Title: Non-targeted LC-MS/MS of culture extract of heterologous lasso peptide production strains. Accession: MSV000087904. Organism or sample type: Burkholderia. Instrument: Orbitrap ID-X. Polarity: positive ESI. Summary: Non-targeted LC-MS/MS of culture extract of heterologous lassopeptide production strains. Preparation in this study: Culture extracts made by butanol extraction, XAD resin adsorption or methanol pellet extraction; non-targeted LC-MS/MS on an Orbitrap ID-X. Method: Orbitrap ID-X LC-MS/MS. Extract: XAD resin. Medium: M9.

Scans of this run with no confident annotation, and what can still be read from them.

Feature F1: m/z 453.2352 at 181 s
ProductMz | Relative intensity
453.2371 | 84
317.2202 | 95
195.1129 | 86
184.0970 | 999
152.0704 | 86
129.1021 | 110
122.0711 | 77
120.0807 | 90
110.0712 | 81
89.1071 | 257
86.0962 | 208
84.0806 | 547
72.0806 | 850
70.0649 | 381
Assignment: Tentative formulas, best first: C21H33N4O7+, score 0.43. Low-mass fragments fit 152.0704 C8H10NO2+, 129.1021 C6H13N2O+, 122.0711 C6H8N3+, 120.0807 C8H10N+, 110.0712 C5H8N3+, 89.1071 C4H13N2+, 86.0962 C5H12N+, 84.0806 C5H10N+, 72.0806 C4H10N+, 70.0649 C4H8N+. Commonly read as 86.0962 (leucine or isoleucine immonium), 84.0806 (lysine or pipecolate immonium), 70.0649 (proline immonium), though other structures fit.

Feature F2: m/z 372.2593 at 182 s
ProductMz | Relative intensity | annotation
327.2020 | 105 | C14H31O8+
197.1286 | 479 | 
177.1123 | 99 | 
148.0603 | 814 | 
141.0656 | 71 | 
133.0858 | 566 | 
130.0497 | 485 | 
129.0657 | 78 | 
102.0547 | 404 | 
89.0594 | 999 | C4H9O2+
86.0962 | 532 | 
84.0442 | 779 | 
72.0805 | 69 | 
70.0649 | 53 | 
Assignment: Ion formula C16H38NO8+; adduct and structure open. A better scan would help confirm this. (p = 0.94)

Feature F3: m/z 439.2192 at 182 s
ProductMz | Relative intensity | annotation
303.2040 | 116 | 
170.0814 | 918 | C8H12NO3+
154.0502 | 109 | C7H8NO3+
142.0862 | 149 | C7H12NO2+
129.1022 | 122 | C6H13N2O+
120.0807 | 82 | C8H10N+
116.0705 | 100 | C5H10NO2+
110.0712 | 131 | C5H8N3+
89.1072 | 245 | C4H13N2+
86.0963 | 236 | C5H12N+
86.0598 | 73 | C4H8NO+
84.0806 | 265 | C5H10N+
72.0806 | 999 | C4H10N+
70.0650 | 524 | C4H8N+
Assignment: Best ion formula, uncertain: C20H31N4O7+. This ion alone may not settle the call. (p = 0.57)

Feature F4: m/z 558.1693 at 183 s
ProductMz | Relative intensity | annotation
411.1035 | 288 | C18H23N2O5S2+
393.0916 | 223 | 
290.0815 | 268 | 
272.0708 | 155 | 
269.0964 | 419 | 
258.1091 | 303 | 
249.1242 | 155 | C13H17N2O3+
240.0986 | 392 | C10H14N3O4+
222.0877 | 218 | C10H12N3O3+
221.1289 | 555 | C12H17N2O2+
146.0964 | 183 | C10H12N+
122.0268 | 296 | C3H8NO2S+
120.0807 | 999 | C8H10N+
72.0806 | 204 | C4H10N+
Assignment: Ion C22H32N5O8S2+, likely [M+H]+ of C22H31N5O8S2; structure open. (p = 0.76).
Candidates for C22H31N5O8S2 [M+H]+, with the chance of each: CC(O)C1NC(=O)C(CO)NC(=O)C(N)CSSCC(C(=O)O)NC(=O)C(Cc2ccccc2)NC1=O (in silico) (0.10); something else (0.90)

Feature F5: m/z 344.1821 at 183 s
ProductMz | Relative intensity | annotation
231.0980 | 195 | C9H15N2O5+
203.1028 | 599 | C8H15N2O4+
197.1286 | 105 | C10H17N2O2+
185.0922 | 123 | C8H13N2O3+
140.0705 | 344 | C7H10NO2+
120.0653 | 305 | C4H10NO3+
116.0704 | 201 | C5H10NO2+
102.0547 | 272 | C4H8NO2+
101.0707 | 125 | C4H9N2O+
89.0595 | 235 | C4H9O2+
86.0962 | 999 | C5H12N+
84.0442 | 232 | C4H6NO+
74.0598 | 418 | C3H8NO+
70.0649 | 241 | C4H8N+
Assignment: [M+H-H2O]+ of C15H27N3O7; a weak lead is Glu-Thr-Ile, CCC(C)C(NC(=O)C(NC(=O)C(N)CCC(=O)O)C(C)O)C(=O)O or something close to it. (p = 0.50)

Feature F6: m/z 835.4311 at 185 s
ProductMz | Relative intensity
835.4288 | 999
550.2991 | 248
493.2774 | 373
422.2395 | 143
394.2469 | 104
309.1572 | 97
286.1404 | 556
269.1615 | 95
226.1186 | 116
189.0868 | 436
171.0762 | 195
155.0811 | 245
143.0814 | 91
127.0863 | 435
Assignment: Low-mass fragments fit 171.0762 C7H11N2O3+, 155.0811 C7H11N2O2+, 143.0814 C6H11N2O2+, 127.0863 C6H11N2O+.

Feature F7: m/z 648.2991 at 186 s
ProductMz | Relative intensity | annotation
559.2492 | 197 | 
504.2445 | 727 | C24H34N5O7+
407.1926 | 249 | 
331.1614 | 999 | C13H23N4O6+
318.1456 | 164 | 
260.1243 | 289 | C10H18N3O5+
242.1138 | 518 | C10H16N3O4+
171.0766 | 830 | C7H11N2O3+
143.0815 | 305 | C6H11N2O2+
127.0867 | 185 | C6H11N2O+
120.0808 | 467 | C8H10N+
86.0963 | 178 | C5H12N+
86.0600 | 536 | C4H8NO+
84.0807 | 127 | C5H10N+
Assignment: Ion C29H42N7O10+, likely [M+H]+ of C29H41N7O10; structure open. A better scan would help confirm this. (p = 0.74)

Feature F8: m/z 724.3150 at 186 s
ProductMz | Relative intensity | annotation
508.2506 | 155 | 
437.2123 | 999 | 
419.2014 | 98 | 
332.1671 | 117 | 
314.1559 | 194 | C10H24N3O8+
288.1251 | 123 | C17H14N5+
253.1232 | 231 | C17H17O2+
235.1122 | 127 | C17H15O+
217.0860 | 276 | C13H13O3+
207.1167 | 190 | C16H15+
185.0955 | 308 | C13H13O+
167.0845 | 237 | 
157.0998 | 212 | 
120.0827 | 366 | 
Assignment: Ion C31H46N7O13+, likely [M+H]+ of C31H45N7O13; structure open. A better scan would help confirm this. (p = 0.84)

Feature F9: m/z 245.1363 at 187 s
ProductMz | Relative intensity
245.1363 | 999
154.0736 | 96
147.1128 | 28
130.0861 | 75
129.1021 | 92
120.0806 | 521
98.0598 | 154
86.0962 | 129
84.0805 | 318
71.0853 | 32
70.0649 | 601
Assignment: Tentative formulas, best first: C8H17N6O3+, score 0.20. Precursor loses C3H9NO2 to 154.0736. Low-mass fragments fit 129.1021 C6H13N2O+, 120.0806 C8H10N+, 98.0598 C5H8NO+, 86.0962 C5H12N+, 84.0805 C5H10N+, 71.0853 C5H11+, 70.0649 C4H8N+. Commonly read as 120.0806 (phenylalanine immonium), 86.0962 (leucine or isoleucine immonium), 84.0805 (lysine or pipecolate immonium), though other structures fit.

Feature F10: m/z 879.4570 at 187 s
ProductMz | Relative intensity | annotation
879.4543 | 494 | precursor
721.3878 | 100 | C33H53N8O10+
523.2871 | 53 | 
511.2510 | 416 | 
505.2765 | 49 | 
454.2301 | 999 | 
357.1770 | 281 | 
325.1507 | 77 | C14H21N4O5+
268.1298 | 86 | 
244.1295 | 63 | C10H18N3O4+
187.1078 | 224 | C8H15N2O3+
183.1493 | 104 | C10H19N2O+
155.0814 | 95 | C7H11N2O2+
127.0865 | 195 | C6H11N2O+
Assignment: Best ion formula, uncertain: C39H63N10O13+. (p = 0.68)

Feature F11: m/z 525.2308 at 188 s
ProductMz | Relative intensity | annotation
525.2292 | 82 | precursor
436.1831 | 57 | C19H26N5O7+
227.1143 | 331 | C9H15N4O3+
209.1037 | 78 | C9H13N4O2+
110.0714 | 999 | C5H8N3+
86.0966 | 168 | C5H12N+
70.0652 | 115 | C4H8N+
Assignment: Ion C22H33N6O9+, likely [M+H]+ of C22H32N6O9; structure open. (p = 0.75)

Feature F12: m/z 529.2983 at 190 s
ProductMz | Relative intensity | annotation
440.2504 | 111 | C20H34N5O6+
412.2563 | 93 | C19H34N5O5+
359.1924 | 999 | C15H27N4O6+
270.1452 | 572 | C12H20N3O4+
242.1502 | 167 | C11H20N3O3+
189.1234 | 164 | C8H17N2O3+
188.1030 | 117 | C7H14N3O3+
171.0765 | 996 | C7H11N2O3+
143.1179 | 112 | C7H15N2O+
143.0815 | 227 | C6H11N2O2+
129.1022 | 101 | C6H13N2O+
86.0963 | 92 | C5H12N+
86.0600 | 266 | C4H8NO+
72.0807 | 282 | C4H10N+
Assignment: Ion C23H41N6O8+, likely [M+H]+ of C23H40N6O8; structure open. (p = 0.89)

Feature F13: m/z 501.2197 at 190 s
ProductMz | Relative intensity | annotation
354.1664 | 99 | C16H24N3O6+
259.0929 | 782 | C10H15N2O6+
241.0823 | 565 | C10H13N2O5+
225.1239 | 231 | C11H17N2O3+
213.0870 | 82 | C9H13N2O4+
197.1287 | 951 | C10H17N2O2+
148.0605 | 600 | C5H10NO4+
130.0500 | 489 | C5H8NO3+
129.0659 | 82 | C5H9N2O2+
102.0549 | 977 | C4H8NO2+
86.0964 | 385 | C5H12N+
84.0444 | 999 | C4H6NO+
72.0807 | 81 | C4H10N+
70.0651 | 297 | C4H8N+
Assignment: Ion C21H33N4O10+, likely [M+H]+ of C21H32N4O10; structure open. (p = 0.88).
Candidates for C21H32N4O10 [M+H]+, with the chance of each: CC(C)CC(NC(=O)C1CCC(=O)N1)C(=O)NC(CCC(=O)O)C(=O)NC(CCC(=O)O)C(=O)O (in silico) (0.13); CCC(C)C(NC(=O)C1CCC(=O)N1)C(=O)NC(CCC(=O)O)C(=O)NC(CCC(=O)O)C(=O)O (in silico) (0.05); something else (0.82)

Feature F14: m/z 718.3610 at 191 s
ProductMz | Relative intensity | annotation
530.2927 | 999 | 
506.2716 | 356 | 
500.2809 | 399 | C20H42N3O11+
482.2708 | 685 | 
441.2436 | 368 | C18H37N2O10+
369.1846 | 387 | 
294.1873 | 496 | 
201.0907 | 337 | C13H13O2+
199.1115 | 685 | C14H15O+
181.1006 | 938 | C14H13+
171.1160 | 447 | C13H15+
127.0887 | 469 | 
86.0978 | 869 | 
86.0614 | 541 | 
Assignment: Best ion formula, uncertain: C30H52N7O13+. A better scan would help confirm this. (p = 0.63)

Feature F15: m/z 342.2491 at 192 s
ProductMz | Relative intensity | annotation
298.1962 | 69 | 
196.1268 | 70 | 
195.1233 | 76 | C8H19O5+
134.0897 | 265 | 
133.0862 | 408 | 
90.0631 | 328 | 
89.0597 | 999 | C4H9O2+
87.0442 | 56 | C4H7O2+
86.0965 | 53 | 
70.0651 | 160 | 
Assignment: Ion C15H36NO7+, likely [M+NH4]+ of C15H32O7; structure open. (p = 0.75).
Candidates for C15H32O7 [M+NH4]+, with the chance of each: CC(C)OCCOCCOCCOCCOCCOCCO (0.14); CCCOCCOCCOCCOCCOCCOCCO (0.05); something else (0.81)

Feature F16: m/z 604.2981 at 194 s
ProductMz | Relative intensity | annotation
489.2345 | 701 | C24H33N4O7+
461.2402 | 228 | C23H33N4O6+
360.1924 | 493 | C19H26N3O4+
326.1718 | 749 | C15H24N3O5+
275.1875 | 235 | C15H23N4O+
261.1239 | 869 | C14H17N2O3+
233.1291 | 999 | C13H17N2O2+
229.1188 | 188 | C10H17N2O4+
227.1031 | 931 | C10H15N2O4+
197.1287 | 454 | C10H17N2O2+
169.1338 | 926 | C9H17N2O+
159.0918 | 549 | C10H11N2+
136.0758 | 649 | C8H10NO+
116.0706 | 470 | C5H10NO2+
Assignment: Likely beta-casochemotide-1, CC(C)C(NC(=O)C1CCCN1C(=O)C(N)Cc1ccc(O)cc1)C(=O)NC(CCC(=O)O)C(=O)N1CCCC1C(=O)O or a close isomer (C29H41N5O9, [M+H]+). (p = 0.77).
Candidates for C29H41N5O9 [M+H]+, with the chance of each: beta-casochemotide-1, CC(C)C(NC(=O)C1CCCN1C(=O)C(N)Cc1ccc(O)cc1)C(=O)NC(CCC(=O)O)C(=O)N1CCCC1C(=O)O (0.77); something else (0.23)

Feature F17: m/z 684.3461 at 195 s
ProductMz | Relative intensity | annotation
684.3486 | 270 | precursor
656.3501 | 137 | C31H46N9O7+
571.2634 | 151 | C26H35N8O7+
474.2093 | 999 | C21H28N7O6+
446.2152 | 250 | C20H28N7O5+
363.1777 | 579 | C16H23N6O4+
346.1514 | 476 | 
318.1567 | 78 | C15H20N5O3+
266.1253 | 292 | C11H16N5O3+
191.0817 | 254 | C10H11N2O2+
155.0930 | 145 | C6H11N4O+
110.0714 | 343 | C5H8N3+
86.0965 | 82 | C5H12N+
86.0601 | 99 | C4H8NO+
Assignment: Best ion formula, uncertain: C32H46N9O8+. (p = 0.64)

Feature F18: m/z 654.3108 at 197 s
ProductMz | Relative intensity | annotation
373.1723 | 999 | C15H25N4O7+
356.1455 | 347 | 
327.1667 | 172 | C14H23N4O5+
258.1088 | 160 | C10H16N3O5+
226.1192 | 806 | C10H16N3O3+
213.1237 | 172 | C10H17N2O3+
212.1038 | 192 | C9H14N3O3+
183.1496 | 155 | C10H19N2O+
171.0769 | 155 | C7H11N2O3+
127.0868 | 195 | C6H11N2O+
115.0868 | 384 | C5H11N2O+
86.0966 | 292 | C5H12N+
86.0602 | 307 | C4H8NO+
84.0809 | 139 | C5H10N+
Assignment: Ion C28H44N7O11+, likely [M+H]+ of C28H43N7O11; structure open. (p = 0.79)

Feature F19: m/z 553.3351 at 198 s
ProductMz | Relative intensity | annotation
244.1293 | 999 | C10H18N3O4+
213.1235 | 214 | C10H17N2O3+
211.1442 | 138 | C11H19N2O2+
187.1077 | 120 | C8H15N2O3+
183.1488 | 153 | C10H19N2O+
147.0762 | 165 | C5H11N2O3+
143.1176 | 155 | C7H15N2O+
129.1018 | 144 | C6H13N2O+
127.0867 | 108 | C6H11N2O+
116.0704 | 126 | C5H10NO2+
86.0961 | 246 | C5H12N+
86.0597 | 273 | C4H8NO+
84.0804 | 208 | C5H10N+
72.0805 | 366 | C4H10N+
Assignment: [M+H]+ of C26H44N6O7; a weak lead is CC(C)CC(N)C(=O)N1CCCC1C(=O)NC(C(=O)N1CCCC1C(=O)NC(CCC(N)=O)C(=O)O)C(C)C or something close to it. (p = 0.51).
Candidates for C26H44N6O7 [M+H]+, with the chance of each: CC(C)CC(N)C(=O)N1CCCC1C(=O)NC(C(=O)N1CCCC1C(=O)NC(CCC(N)=O)C(=O)O)C(C)C (0.26); CCC(C)C(N)C(=O)N1CCCC1C(=O)NC(C(=O)N1CCCC1C(=O)NC(CCC(N)=O)C(=O)O)C(C)C (in silico) (0.04); something else (0.70)

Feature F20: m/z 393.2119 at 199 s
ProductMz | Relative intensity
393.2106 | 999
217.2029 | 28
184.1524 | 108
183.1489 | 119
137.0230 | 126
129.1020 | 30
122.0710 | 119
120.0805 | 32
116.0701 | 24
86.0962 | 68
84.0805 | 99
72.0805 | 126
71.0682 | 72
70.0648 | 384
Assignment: Low-mass fragments fit 129.1020 C6H13N2O+, 122.0710 C6H8N3+, 120.0805 C8H10N+, 116.0701 C5H10NO2+, 86.0962 C5H12N+, 84.0805 C5H10N+, 72.0805 C4H10N+, 70.0648 C4H8N+. Commonly read as 86.0962 (leucine or isoleucine immonium), 84.0805 (lysine or pipecolate immonium), 70.0648 (proline immonium), though other structures fit.

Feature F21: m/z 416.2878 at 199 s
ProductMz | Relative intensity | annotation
371.2298 | 90 | 
177.1126 | 109 | 
143.1183 | 47 | 
133.0861 | 571 | 
116.0706 | 44 | 
89.0597 | 999 | C4H9O2+
86.0964 | 157 | 
72.0807 | 87 | 
70.0651 | 226 | 
Assignment: Best ion formula, uncertain: C18H42NO9+. (p = 0.84)

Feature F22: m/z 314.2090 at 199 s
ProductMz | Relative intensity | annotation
201.1237 | 945 | C9H17N2O3+
197.1289 | 191 | C10H17N2O2+
169.1339 | 348 | C9H17N2O+
155.1181 | 999 | C8H15N2O+
141.1388 | 63 | C8H17N2+
112.1122 | 419 | C7H14N+
98.0965 | 364 | C6H12N+
86.0965 | 414 | C5H12N+
84.0808 | 72 | C5H10N+
72.0808 | 148 | C4H10N+
70.0652 | 88 | C4H8N+
69.0699 | 175 | C5H9+
58.0652 | 60 | C3H8N+
Assignment: Ion C15H28N3O4+, likely [M+H]+ of C15H27N3O4; structure open. Likely class: Carboxylic acids and derivatives. (p = 0.77)

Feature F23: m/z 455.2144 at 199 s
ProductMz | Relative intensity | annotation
338.1353 | 179 | C15H20N3O6+
247.1294 | 55 | C10H19N2O5+
229.1188 | 999 | C10H17N2O4+
211.1082 | 68 | C10H15N2O3+
209.0926 | 450 | C10H13N2O3+
191.0818 | 55 | C10H11N2O2+
183.1131 | 905 | C9H15N2O2+
181.0975 | 524 | C9H13N2O2+
155.1181 | 42 | C8H15N2O+
118.0863 | 215 | C5H12NO2+
102.0550 | 651 | C4H8NO2+
84.0444 | 534 | C4H6NO+
72.0808 | 317 | C4H10N+
70.0651 | 822 | C4H8N+
Assignment: Ion C20H31N4O8+, likely [M+H]+ of C20H30N4O8; structure open. (p = 0.87).
Candidates for C20H32N4O9 [M+H-H2O]+, with the chance of each: CC(C)C(NC(=O)C(CCC(=O)O)NC(=O)C1CCCN1C(=O)C(N)CCC(=O)O)C(=O)O (in silico) (0.10); something else (0.90)

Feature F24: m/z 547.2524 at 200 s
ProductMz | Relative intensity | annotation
413.1482 | 285 | 
302.1151 | 484 | C17H18O5+•
285.0885 | 532 | C16H9N6+
244.0938 | 433 | C9H14N3O5+
229.1193 | 338 | 
228.1351 | 401 | C10H18N3O3+
170.0604 | 575 | C11H8NO+
159.0919 | 982 | C10H11N2+
143.1182 | 590 | C7H15N2O+
130.0653 | 367 | C9H8N+
86.0964 | 999 | C5H12N+
86.0600 | 384 | C4H8NO+
84.0443 | 380 | C4H6NO+
72.0807 | 604 | C4H10N+
Assignment: Ion C25H35N6O8+, likely [M+H]+ of C25H34N6O8; structure open. A better scan would help confirm this. (p = 0.92).
Candidates for C25H34N6O8 [M+H]+, with the chance of each: CC(C)C(NC(=O)C(CCC(N)=O)NC(=O)C(CC(=O)O)NC(=O)C(N)Cc1c[nH]c2ccccc12)C(=O)O (in silico) (0.20); something else (0.80)

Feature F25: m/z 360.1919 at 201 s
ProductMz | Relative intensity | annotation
245.1291 | 53 | C14H17N2O2+
217.1341 | 177 | C13H17N2O+
213.1238 | 390 | C10H17N2O3+
120.0810 | 321 | C8H10N+
116.0708 | 138 | C5H10NO2+
70.0652 | 999 | C4H8N+
Assignment: Likely Phe-Pro-Pro, NC(Cc1ccccc1)C(=O)N1CCCC1C(=O)N1CCCC1C(=O)O or a close isomer (C19H25N3O4, [M+H]+). (p = 0.73).
Candidates for C19H25N3O4 [M+H]+, with the chance of each: Phe-Pro-Pro, NC(Cc1ccccc1)C(=O)N1CCCC1C(=O)N1CCCC1C(=O)O (0.73); something else (0.27)

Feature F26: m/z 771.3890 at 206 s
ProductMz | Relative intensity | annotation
771.3875 | 128 | precursor
399.2252 | 999 | 
353.2188 | 44 | 
286.1771 | 118 | 
244.1295 | 50 | C10H18N3O4+
229.1551 | 631 | C11H21N2O3+
187.1080 | 52 | C8H15N2O3+
171.0766 | 94 | C7H11N2O3+
159.1129 | 111 | C7H15N2O2+
127.0865 | 48 | C6H11N2O+
Assignment: Best ion formula, uncertain: C33H55N8O13+. (p = 0.54)

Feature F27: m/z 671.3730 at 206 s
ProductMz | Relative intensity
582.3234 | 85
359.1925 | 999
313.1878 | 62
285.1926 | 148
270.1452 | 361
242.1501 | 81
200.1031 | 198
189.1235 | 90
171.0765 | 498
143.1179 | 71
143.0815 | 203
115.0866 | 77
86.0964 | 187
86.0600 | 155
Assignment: Tentative formulas, best first: C29H51N8O10+, score 0.11. Low-mass fragments fit 171.0765 C7H11N2O3+, 143.1179 C7H15N2O+, 143.0815 C6H11N2O2+, 115.0866 C5H11N2O+, 86.0964 C5H12N+, 86.0600 C4H8NO+. Commonly read as 86.0964 (leucine or isoleucine immonium), though other structures fit.

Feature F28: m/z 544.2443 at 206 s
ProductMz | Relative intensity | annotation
441.2165 | 171 | C20H33N4O5S+
377.2191 | 74 | C19H29N4O4+
356.1273 | 999 | C15H22N3O5S+
336.1588 | 165 | 
292.1297 | 167 | C14H18N3O4+
272.1608 | 87 | C12H22N3O4+
261.1267 | 92 | 
233.1320 | 471 | 
209.0923 | 94 | C10H13N2O3+
207.1005 | 214 | C10H13N3O2+•
191.0815 | 632 | C10H11N2O2+
181.0973 | 117 | C9H13N2O2+
169.1336 | 139 | C9H17N2O+
86.0963 | 96 | C5H12N+
Assignment: Ion C23H38N5O8S+, likely [M+H]+ of C23H37N5O8S; structure open. (p = 0.72)

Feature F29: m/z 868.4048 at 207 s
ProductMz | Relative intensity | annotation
671.3429 | 719 | 
670.3392 | 195 | 
636.3067 | 326 | 
552.2829 | 236 | 
523.2223 | 615 | 
522.2192 | 378 | 
438.2430 | 237 | 
325.1589 | 647 | 
324.1559 | 999 | 
296.1614 | 316 | 
296.1244 | 335 | C13H18N3O5+
278.1142 | 229 | 
227.1028 | 441 | C10H15N2O4+
195.1128 | 330 | C10H15N2O2+
Assignment: Best ion formula, uncertain: C37H58N9O15+. A better scan would help confirm this. (p = 0.77)
